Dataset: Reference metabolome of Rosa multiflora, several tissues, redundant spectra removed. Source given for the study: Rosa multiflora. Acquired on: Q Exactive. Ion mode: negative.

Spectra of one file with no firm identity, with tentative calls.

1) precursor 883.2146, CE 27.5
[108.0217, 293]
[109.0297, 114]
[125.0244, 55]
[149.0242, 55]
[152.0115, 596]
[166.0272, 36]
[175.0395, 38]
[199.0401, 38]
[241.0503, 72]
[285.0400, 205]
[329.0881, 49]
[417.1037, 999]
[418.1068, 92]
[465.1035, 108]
Low-mass fragments fit 125.0244 C6H5O3-, 109.0297 C6H5O2-.

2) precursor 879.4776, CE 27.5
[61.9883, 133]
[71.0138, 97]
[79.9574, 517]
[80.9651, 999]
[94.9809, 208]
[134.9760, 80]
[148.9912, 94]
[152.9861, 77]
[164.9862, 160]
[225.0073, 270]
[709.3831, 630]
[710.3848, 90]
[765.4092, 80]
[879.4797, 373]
Best ion formula, uncertain: C43H75O16S-. Estimated probability 0.78.
Peak formulas, by exact mass: 879.4797 C43H75O16S- precursor; 709.3831 C34H61O13S- loss of C9H14O3; 225.0073 C6H9O7S-; 164.9862 C4H5O5S-; 152.9861 C3H5O5S-; 148.9912 C4H5O4S-; 134.9760 C3H3O4S-; 94.9809 CH3O3S-; 80.9651 HO3S-; 71.0138 C3H3O2-

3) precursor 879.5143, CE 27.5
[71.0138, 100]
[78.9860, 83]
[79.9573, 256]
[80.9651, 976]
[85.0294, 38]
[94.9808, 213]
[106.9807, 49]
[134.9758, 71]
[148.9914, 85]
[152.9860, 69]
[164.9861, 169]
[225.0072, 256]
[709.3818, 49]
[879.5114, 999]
Best ion formula, uncertain: C44H79O15S-. Estimated probability 0.63.
Peak formulas, by exact mass: 879.5114 C44H79O15S- precursor; 225.0072 C6H9O7S-; 164.9861 C4H5O5S-; 152.9860 C3H5O5S-; 148.9914 C4H5O4S-; 134.9758 C3H3O4S-; 106.9807 C2H3O3S-; 94.9808 CH3O3S-; 80.9651 HO3S-; 78.9860 CH3O2S-; 71.0138 C3H3O2-
